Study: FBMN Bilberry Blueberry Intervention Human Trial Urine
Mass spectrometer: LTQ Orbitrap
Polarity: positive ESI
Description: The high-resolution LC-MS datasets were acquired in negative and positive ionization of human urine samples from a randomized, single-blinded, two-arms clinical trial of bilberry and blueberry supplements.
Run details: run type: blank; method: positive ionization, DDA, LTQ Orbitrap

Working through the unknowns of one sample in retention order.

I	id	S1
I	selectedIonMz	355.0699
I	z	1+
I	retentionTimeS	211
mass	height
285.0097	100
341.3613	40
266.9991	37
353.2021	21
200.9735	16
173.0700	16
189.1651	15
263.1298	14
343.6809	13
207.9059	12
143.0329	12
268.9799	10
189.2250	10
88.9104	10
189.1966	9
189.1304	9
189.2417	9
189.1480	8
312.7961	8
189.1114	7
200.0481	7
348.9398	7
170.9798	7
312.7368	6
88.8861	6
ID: Reads as siloxane background ion. This scan alone may not settle the call.

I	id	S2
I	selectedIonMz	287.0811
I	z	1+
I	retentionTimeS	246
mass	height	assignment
177.0675	100	C7H14O3P+
68.0765	11
68.0535	9
68.0694	9
200.9741	8
68.0574	7
68.0987	7
68.0630	7
68.0809	6
263.1302	6
191.7741	6
143.0379	6
68.0409	5
189.0347	5
189.1400	5
189.0175	5
189.0683	5
68.0370	5
189.1146	5
68.0879	4
207.9061	4
189.2410	4
ID: Best ion formula, uncertain: C9H21O6P2+. This scan alone may not settle the call.
Ranked candidates for C9H20O6P2 [M+H]+: CCC1(COP(C)(=O)OC)COP(C)(=O)OC1 0.36; other 0.64

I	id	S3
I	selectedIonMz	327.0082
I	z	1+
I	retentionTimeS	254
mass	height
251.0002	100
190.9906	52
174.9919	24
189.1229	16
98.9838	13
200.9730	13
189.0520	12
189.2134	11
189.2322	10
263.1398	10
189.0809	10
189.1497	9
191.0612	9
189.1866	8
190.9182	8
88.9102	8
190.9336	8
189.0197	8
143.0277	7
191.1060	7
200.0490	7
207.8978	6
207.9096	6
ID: Likely formula C9H18Cl3O4P ([M+H]+, ion C9H19Cl3O4P+).

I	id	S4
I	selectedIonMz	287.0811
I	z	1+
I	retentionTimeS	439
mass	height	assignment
177.0673	100	C7H14O3P+
68.0343	10
68.0652	9
68.0392	8
68.0550	8
68.0847	7
68.0508	6
263.1319	6
68.0179	6
68.0226	5
68.0915	5
68.0424	5
68.1018	5
189.0101	5
200.9728	5
68.0606	5
189.0843	5
68.0302	5
68.0755	5
188.9663	4
68.0456	4
189.0269	4
70.9213	4
189.0663	4	C8H14O3P+
188.9841	4
ID: Likely formula C9H20O6P2 ([M+H]+, ion C9H21O6P2+). This scan alone may not settle the call.
Ranked candidates for C9H20O6P2 [M+H]+: CCC1(COP(C)(=O)OC)COP(C)(=O)OC1 0.27; other 0.73

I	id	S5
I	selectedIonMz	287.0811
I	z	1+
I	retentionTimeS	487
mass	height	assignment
177.0674	100	C7H14O3P+
68.0432	12
68.0558	10
200.9709	8	C3H7O6P2+
68.0593	8
68.0807	7
68.0391	6
188.9851	6	C6H7O3P2+
143.0378	6
68.0862	6
68.0350	6
189.0625	6
189.1726	5
68.0257	5
263.1516	5
191.7734	5
200.0535	5
189.0228	5
207.9229	5
68.0283	5
68.0483	5
68.0732	5
88.9134	5
68.0927	5
189.0923	5
68.0960	4
188.9632	4
ID: Best ion formula, uncertain: C9H21O6P2+. This scan alone may not settle the call.
Ranked candidates for C9H20O6P2 [M+H]+: CCC1(COP(C)(=O)OC)COP(C)(=O)OC1 0.34; other 0.66

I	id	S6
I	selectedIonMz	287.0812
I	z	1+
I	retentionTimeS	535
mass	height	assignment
177.0674	100	C7H14O3P+
68.0355	13
68.0687	9
68.0472	9
68.0219	9
68.0392	8
68.0183	8
200.9717	7	C3H7O6P2+
189.0364	7
68.0423	7
143.0339	7
68.0804	7
191.7683	7
68.0968	6
68.0514	6
263.1460	5
188.9586	5
68.0740	5
189.1198	5
189.0014	5
189.0605	5
68.0644	5
68.0288	5
68.0880	4
68.0132	4
68.0545	4
ID: Best ion formula, uncertain: C9H21O6P2+. This scan alone may not settle the call.
Ranked candidates for C9H20O6P2 [M+H]+: CCC1(COP(C)(=O)OC)COP(C)(=O)OC1 0.24; other 0.76

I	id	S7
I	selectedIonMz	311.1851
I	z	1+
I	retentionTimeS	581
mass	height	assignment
293.1747	100	C17H25O4+
237.1121	55	C13H17O4+
255.1230	38	C13H19O5+
200.9728	12
189.0610	11
143.0355	11
188.9742	10
188.9052	10
191.7710	9
189.0061	9
188.9455	9
263.1298	9
207.9068	8
189.0180	8
189.1386	8
88.9112	7
189.2155	7
188.9246	7
188.8876	7
189.0931	7
189.1676	7
307.6844	6
156.9821	5
200.0491	5
271.1429	5
ID: Best ion formula, uncertain: C17H27O5+. This scan alone may not settle the call.

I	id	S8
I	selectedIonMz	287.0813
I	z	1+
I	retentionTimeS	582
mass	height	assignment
177.0675	100	C7H14O3P+
68.0486	12
68.0071	11
68.0049	10
68.0166	10
200.9722	8
67.9881	8
67.9910	8
189.0212	7
68.0649	7
68.0226	7
189.1471	6
68.0266	6
189.0714	6
191.7735	6
188.8876	6
263.1288	6
188.9847	5
68.0366	5
143.0373	5
68.0844	5
188.9621	5
70.9214	5
88.9117	5
188.8691	5
68.0877	5
200.0524	5
68.0779	5
68.0945	5
68.0441	4
207.9045	4
188.9489	4
68.1006	4
ID: Best ion formula, uncertain: C9H21O6P2+. This scan alone may not settle the call.
Ranked candidates for C9H20O6P2 [M+H]+: CCC1(COP(C)(=O)OC)COP(C)(=O)OC1 0.24; other 0.76
